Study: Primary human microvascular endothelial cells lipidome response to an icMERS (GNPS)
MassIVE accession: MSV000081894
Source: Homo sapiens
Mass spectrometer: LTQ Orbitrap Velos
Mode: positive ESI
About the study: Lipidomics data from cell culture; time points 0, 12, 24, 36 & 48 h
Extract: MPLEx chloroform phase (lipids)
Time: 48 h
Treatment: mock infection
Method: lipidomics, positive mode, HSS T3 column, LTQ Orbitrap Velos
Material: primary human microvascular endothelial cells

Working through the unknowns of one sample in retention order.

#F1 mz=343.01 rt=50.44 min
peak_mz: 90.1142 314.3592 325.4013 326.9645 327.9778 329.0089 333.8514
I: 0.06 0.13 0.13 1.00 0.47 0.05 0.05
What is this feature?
Reads as inorganic or metal-containing ion.

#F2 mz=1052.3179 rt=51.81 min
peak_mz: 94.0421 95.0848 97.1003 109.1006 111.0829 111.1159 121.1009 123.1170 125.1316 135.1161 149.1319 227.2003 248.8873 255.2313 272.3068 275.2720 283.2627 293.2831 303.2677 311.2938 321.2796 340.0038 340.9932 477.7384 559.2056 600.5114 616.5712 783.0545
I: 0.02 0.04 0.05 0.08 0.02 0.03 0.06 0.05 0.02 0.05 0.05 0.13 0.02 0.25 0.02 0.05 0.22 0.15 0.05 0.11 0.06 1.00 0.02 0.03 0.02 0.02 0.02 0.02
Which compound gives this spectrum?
Fragments with one fitting formula: 121.1009 C9H13+, 109.1006 C8H13+, 97.1003 C7H13+.

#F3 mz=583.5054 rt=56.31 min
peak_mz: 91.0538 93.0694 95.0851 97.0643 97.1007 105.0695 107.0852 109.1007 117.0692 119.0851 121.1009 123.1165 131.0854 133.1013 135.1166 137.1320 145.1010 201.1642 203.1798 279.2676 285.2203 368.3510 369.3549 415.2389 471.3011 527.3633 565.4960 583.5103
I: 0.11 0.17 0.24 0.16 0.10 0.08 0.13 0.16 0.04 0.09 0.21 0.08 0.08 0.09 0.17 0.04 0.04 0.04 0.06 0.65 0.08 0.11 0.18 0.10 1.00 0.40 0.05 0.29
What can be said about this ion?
Fragments with one fitting formula: 135.1166 C10H15+, 133.1013 C10H13+, 131.0854 C10H11+, 123.1165 C9H15+, 121.1009 C9H13+, 119.0851 C9H11+, 109.1007 C8H13+, 107.0852 C8H11+, 105.0695 C8H9+, 97.1007 C7H13+, 97.0643 C6H9O+, 95.0851 C7H11+, 93.0694 C7H9+, 91.0538 C7H7+.

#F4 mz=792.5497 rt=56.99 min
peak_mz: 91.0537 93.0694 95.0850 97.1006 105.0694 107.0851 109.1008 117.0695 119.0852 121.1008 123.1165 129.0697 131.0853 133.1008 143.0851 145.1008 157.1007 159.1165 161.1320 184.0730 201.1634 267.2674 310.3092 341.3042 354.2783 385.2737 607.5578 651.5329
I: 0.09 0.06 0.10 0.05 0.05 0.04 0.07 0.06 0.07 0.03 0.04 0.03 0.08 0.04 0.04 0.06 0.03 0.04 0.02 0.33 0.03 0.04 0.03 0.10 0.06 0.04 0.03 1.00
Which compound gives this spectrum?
Fragments with one fitting formula: 145.1008 C11H13+, 131.0853 C10H11+, 119.0852 C9H11+, 117.0695 C9H9+, 109.1008 C8H13+, 105.0694 C8H9+, 95.0850 C7H11+, 93.0694 C7H9+, 91.0537 C7H7+.

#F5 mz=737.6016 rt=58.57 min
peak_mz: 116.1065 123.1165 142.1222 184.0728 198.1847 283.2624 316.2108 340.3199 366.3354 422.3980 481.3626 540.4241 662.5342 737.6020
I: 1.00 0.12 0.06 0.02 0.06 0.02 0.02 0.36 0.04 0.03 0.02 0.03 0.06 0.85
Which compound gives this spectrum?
Fragments with one fitting formula: 142.1222 C8H16NO+, 123.1165 C9H15+, 116.1065 C6H14NO+.

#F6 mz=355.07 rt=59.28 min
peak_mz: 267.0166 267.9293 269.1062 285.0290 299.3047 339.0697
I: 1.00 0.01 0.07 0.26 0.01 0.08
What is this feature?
Reads as siloxane background ion. This scan alone may not settle the call.

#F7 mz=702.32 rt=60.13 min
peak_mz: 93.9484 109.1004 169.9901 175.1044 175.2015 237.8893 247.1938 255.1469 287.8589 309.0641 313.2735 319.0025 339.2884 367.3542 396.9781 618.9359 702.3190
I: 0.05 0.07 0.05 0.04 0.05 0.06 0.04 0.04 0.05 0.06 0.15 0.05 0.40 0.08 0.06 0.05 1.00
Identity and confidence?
Fragments with one fitting formula: 109.1004 C8H13+.

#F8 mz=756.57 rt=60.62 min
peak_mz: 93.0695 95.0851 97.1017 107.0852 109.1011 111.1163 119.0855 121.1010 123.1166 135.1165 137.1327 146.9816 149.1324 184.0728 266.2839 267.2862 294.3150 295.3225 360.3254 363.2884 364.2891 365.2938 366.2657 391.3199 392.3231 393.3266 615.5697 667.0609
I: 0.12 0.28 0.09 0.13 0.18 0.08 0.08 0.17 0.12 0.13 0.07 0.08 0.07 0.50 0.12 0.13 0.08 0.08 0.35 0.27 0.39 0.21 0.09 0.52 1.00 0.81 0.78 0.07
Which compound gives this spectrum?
Fragments with one fitting formula: 149.1324 C11H17+, 137.1327 C10H17+, 135.1165 C10H15+, 123.1166 C9H15+, 121.1010 C9H13+, 119.0855 C9H11+, 111.1163 C8H15+, 109.1011 C8H13+, 107.0852 C8H11+, 95.0851 C7H11+, 93.0695 C7H9+.

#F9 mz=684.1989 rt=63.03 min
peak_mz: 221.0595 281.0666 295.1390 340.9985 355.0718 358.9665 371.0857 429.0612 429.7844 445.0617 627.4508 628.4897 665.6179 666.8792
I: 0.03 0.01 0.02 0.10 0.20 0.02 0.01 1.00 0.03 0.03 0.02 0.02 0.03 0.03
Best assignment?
Reads as siloxane background ion. This scan alone may not settle the call.

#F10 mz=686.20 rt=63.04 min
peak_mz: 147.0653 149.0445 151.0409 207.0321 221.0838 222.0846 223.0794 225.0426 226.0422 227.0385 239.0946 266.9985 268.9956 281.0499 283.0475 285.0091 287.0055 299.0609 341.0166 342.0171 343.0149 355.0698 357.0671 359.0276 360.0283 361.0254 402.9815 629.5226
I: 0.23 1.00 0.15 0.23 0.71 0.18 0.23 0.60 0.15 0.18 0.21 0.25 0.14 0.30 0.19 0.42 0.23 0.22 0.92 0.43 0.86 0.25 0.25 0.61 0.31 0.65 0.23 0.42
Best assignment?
No annotation.

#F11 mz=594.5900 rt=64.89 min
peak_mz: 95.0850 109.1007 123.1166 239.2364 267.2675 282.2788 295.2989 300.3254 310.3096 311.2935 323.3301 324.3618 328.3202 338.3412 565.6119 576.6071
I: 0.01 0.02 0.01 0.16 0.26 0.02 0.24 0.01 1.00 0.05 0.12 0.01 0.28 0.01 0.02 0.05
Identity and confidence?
Unassigned.

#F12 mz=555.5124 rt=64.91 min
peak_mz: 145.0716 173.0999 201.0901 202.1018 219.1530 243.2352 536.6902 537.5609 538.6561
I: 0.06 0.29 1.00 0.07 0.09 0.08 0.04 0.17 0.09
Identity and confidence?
No confident match or formula.

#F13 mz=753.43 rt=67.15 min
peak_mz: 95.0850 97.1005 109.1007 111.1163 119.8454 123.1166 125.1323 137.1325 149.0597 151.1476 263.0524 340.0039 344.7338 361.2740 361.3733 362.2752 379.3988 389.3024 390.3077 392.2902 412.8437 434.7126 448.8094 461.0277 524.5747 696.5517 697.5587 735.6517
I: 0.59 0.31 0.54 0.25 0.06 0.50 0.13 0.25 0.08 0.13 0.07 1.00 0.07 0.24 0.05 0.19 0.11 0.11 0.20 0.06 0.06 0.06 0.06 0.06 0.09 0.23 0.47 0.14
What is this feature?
Fragments with one fitting formula: 151.1476 C11H19+, 137.1325 C10H17+, 125.1323 C9H17+, 123.1166 C9H15+, 111.1163 C8H15+, 109.1007 C8H13+, 97.1005 C7H13+, 95.0850 C7H11+.

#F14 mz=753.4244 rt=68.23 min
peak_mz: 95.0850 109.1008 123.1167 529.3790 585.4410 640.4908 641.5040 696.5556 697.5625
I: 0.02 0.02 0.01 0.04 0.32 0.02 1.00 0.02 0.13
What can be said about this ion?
No annotation.

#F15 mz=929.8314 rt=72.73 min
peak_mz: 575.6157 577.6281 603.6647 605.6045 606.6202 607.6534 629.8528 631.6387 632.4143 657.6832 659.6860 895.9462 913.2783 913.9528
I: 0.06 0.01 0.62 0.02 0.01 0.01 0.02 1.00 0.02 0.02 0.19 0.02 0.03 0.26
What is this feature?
Tentative composition C59H110NO6+. The selected precursor is its M+1 isotope peak.

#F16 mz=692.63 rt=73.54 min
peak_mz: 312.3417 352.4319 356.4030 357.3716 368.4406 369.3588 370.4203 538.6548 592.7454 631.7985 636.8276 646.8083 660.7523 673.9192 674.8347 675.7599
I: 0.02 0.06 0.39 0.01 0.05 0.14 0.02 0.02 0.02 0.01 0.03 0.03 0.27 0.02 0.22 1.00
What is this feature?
Reads as inorganic or metal-containing ion.

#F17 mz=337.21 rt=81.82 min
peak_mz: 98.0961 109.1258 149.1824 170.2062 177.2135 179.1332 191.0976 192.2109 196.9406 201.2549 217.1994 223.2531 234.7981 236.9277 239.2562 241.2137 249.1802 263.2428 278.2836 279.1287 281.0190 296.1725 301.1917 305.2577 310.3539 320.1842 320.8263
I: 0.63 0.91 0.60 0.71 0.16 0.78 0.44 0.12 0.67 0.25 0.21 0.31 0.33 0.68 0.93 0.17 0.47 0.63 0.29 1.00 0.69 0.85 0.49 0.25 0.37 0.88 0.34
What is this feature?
Fragments with one fitting formula: 98.0961 C6H12N+.

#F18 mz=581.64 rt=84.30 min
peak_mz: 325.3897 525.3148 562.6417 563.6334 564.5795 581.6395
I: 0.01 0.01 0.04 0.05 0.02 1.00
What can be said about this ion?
Reads as inorganic or metal-containing ion.

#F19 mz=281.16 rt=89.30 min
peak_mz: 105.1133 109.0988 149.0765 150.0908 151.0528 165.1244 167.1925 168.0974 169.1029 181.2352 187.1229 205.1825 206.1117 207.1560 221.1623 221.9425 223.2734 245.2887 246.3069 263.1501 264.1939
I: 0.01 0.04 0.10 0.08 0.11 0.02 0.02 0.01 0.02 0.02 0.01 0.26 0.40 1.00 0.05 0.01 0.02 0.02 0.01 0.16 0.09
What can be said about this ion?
Fragments with one fitting formula: 150.0908 C9H12NO+.
